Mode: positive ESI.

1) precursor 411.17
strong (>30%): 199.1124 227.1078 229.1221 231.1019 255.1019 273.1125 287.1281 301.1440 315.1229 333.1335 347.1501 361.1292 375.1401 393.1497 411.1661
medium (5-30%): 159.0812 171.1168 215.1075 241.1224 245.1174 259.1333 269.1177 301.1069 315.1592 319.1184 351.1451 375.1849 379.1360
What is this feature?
Probably not a sample metabolite as such: calcium adduct ion, CaC16H34NO6Cl+. tR 6.0 min.

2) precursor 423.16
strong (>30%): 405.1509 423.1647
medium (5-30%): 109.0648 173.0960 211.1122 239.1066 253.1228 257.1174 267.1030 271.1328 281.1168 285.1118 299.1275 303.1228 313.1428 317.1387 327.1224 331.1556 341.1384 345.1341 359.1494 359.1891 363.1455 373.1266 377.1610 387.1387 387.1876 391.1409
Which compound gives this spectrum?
Probably not a sample metabolite as such: calcium adduct ion, CaC16H33NO7S+. tR 5.7 min.

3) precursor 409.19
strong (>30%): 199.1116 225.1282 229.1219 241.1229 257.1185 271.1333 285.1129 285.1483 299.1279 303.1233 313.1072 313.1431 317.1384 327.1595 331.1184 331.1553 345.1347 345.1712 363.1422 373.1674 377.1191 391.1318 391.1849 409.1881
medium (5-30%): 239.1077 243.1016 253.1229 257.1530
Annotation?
Probably not a sample metabolite as such: calcium adduct ion, CaC17H36NO5Cl+. tR 5.7 min.

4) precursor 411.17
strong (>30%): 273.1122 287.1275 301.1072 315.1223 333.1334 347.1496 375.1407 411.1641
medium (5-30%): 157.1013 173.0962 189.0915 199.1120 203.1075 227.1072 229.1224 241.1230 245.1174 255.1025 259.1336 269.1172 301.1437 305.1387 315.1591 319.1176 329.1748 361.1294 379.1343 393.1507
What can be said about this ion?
Probably not a sample metabolite as such: calcium adduct ion, CaC16H34NO6Cl+. tR 6.1 min.

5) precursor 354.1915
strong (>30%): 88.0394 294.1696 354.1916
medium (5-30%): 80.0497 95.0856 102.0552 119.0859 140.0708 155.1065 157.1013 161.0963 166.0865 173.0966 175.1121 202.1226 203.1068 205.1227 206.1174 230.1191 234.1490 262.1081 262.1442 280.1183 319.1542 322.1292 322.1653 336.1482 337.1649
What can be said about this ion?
Low-mass fragments fit 140.0708 C7H10NO2+, 119.0859 C9H11+, 102.0552 C4H8NO2+, 95.0856 C7H11+, 88.0394 C3H6NO2+, 80.0497 C5H6N+. tR 5.7 min.

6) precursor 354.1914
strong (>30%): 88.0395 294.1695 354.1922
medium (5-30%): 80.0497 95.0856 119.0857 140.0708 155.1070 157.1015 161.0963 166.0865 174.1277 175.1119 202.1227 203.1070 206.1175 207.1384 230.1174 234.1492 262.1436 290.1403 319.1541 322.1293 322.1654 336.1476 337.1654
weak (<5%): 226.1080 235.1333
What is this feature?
Low-mass fragments fit 174.1277 C12H16N+, 155.1070 C9H15O2+, 140.0708 C7H10NO2+, 119.0857 C9H11+, 95.0856 C7H11+, 88.0395 C3H6NO2+, 80.0497 C5H6N+. tR 5.8 min.

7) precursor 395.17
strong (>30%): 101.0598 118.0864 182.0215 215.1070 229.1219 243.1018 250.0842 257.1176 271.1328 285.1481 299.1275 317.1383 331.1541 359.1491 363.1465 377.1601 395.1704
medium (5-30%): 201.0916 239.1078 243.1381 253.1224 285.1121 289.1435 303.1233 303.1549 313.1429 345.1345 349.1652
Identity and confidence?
Low-mass fragments fit 118.0864 C5H12NO2+, 101.0598 C5H9O2+. tR 6.1 min.

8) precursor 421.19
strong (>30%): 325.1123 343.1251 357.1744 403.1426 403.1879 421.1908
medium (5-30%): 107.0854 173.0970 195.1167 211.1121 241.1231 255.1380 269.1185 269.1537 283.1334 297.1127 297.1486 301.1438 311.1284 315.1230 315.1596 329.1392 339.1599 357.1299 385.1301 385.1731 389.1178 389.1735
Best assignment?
Probably not a sample metabolite as such: calcium adduct ion, CaC18H36NO5Cl+. tR 5.9 min.

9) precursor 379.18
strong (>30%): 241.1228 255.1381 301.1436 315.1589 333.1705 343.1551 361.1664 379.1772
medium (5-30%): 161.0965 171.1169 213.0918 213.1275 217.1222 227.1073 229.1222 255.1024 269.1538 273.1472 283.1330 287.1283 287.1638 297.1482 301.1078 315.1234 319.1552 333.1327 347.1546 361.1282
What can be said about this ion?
Probably not a sample metabolite as such: calcium adduct ion, CaC16H34NO4Cl+. tR 6.0 min.

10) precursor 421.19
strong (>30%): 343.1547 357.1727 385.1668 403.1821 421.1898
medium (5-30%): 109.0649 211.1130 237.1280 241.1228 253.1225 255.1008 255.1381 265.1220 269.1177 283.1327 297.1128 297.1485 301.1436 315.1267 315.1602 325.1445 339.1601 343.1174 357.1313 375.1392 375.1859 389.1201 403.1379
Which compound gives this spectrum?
Likely metal adduct ion. tR 5.7 min.

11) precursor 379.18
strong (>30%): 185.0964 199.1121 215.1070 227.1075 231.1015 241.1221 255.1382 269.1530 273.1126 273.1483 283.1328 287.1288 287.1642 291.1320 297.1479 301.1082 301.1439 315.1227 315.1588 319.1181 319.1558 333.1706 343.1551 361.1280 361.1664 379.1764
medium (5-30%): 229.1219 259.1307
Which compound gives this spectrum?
Probably not a sample metabolite as such: calcium adduct ion, CaC16H34NO4Cl+. tR 5.9 min.

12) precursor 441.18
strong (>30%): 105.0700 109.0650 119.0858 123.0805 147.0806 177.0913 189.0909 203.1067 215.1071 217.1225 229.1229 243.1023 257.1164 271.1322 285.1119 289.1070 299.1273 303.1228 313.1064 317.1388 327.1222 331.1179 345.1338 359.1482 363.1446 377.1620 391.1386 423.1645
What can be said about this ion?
Probably not a sample metabolite as such: calcium adduct ion, CaC17H36NO7Cl+. tR 5.9 min.

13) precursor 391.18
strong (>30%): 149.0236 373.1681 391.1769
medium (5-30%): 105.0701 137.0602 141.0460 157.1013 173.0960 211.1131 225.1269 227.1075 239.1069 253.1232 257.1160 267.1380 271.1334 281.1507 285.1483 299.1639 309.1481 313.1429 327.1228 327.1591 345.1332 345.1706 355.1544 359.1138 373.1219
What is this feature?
Low-mass fragments fit 105.0701 C8H9+. tR 5.9 min.

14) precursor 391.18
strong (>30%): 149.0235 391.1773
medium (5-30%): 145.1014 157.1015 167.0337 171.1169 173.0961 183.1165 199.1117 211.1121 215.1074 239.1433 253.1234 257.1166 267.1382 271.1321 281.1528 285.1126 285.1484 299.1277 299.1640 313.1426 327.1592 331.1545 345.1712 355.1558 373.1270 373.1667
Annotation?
Low-mass fragments fit 171.1169 C13H15+. tR 6.0 min.

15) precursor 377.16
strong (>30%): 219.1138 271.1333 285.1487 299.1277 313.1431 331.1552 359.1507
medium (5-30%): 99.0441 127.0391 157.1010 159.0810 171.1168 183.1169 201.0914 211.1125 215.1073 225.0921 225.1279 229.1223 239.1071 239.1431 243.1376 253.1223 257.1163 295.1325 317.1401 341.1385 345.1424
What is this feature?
Low-mass fragments fit 171.1168 C13H15+, 127.0391 C6H7O3+, 99.0441 C5H7O2+. tR 5.6 min.

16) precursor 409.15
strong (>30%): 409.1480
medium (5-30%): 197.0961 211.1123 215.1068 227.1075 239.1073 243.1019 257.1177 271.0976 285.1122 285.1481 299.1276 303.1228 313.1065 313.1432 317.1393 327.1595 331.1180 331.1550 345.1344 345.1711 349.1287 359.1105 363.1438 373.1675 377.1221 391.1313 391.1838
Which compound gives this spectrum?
Likely metal adduct ion. tR 5.7 min.

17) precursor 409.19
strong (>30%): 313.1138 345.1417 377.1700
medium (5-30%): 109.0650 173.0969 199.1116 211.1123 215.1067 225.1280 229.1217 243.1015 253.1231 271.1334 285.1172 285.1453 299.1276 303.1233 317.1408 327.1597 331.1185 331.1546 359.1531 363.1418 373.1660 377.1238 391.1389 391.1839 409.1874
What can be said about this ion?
Probably not a sample metabolite as such: calcium adduct ion, CaC17H36NO5Cl+. tR 5.9 min.

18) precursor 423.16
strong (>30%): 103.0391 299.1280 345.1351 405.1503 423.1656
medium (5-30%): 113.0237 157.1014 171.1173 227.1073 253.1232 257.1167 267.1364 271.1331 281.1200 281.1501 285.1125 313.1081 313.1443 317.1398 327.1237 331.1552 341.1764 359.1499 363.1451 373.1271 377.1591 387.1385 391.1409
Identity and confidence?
Probably not a sample metabolite as such: calcium adduct ion, CaC16H33NO7S+. tR 5.8 min.

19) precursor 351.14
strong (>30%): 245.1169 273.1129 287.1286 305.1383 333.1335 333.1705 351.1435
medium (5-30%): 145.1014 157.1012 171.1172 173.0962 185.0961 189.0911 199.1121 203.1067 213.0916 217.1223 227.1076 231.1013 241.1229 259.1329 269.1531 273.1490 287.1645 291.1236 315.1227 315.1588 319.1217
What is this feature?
Probably not a sample metabolite as such: calcium adduct ion, CaC18H28O2Cl+. tR 5.7 min.

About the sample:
Source given for the study: environmental samples
Acquired on: Q Exactive
Preparation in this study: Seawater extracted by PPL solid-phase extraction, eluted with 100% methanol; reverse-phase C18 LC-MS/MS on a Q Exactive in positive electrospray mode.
Latitude and longitude as deposited: 34.85 N, 121.43 W
Method: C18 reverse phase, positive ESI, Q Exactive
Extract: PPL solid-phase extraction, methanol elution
Material: seawater dissolved organic matter
Dataset: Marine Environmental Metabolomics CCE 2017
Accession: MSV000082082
